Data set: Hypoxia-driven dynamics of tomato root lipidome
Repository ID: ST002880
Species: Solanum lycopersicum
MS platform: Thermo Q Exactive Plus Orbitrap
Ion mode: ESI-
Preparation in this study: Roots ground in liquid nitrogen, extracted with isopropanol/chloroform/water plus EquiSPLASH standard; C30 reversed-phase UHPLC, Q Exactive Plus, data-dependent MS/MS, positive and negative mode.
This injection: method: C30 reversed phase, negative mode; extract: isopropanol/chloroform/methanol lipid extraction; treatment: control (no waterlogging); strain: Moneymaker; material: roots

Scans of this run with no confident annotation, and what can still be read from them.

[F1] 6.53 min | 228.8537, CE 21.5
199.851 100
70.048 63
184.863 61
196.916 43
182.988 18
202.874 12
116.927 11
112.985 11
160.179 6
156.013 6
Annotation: Reads as inorganic or metal-containing ion. Estimated probability 0.80. The spectrum may be mixed.

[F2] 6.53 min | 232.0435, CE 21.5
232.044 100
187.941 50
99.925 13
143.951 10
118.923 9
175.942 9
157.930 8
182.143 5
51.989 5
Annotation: Reads as inorganic or metal-containing ion. Estimated probability 0.80. The spectrum may be mixed.

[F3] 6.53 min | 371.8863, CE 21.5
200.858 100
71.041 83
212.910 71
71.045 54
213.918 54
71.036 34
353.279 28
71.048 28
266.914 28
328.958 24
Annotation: Reads as inorganic or metal-containing ion. A better scan would help confirm this. Estimated probability 0.78.
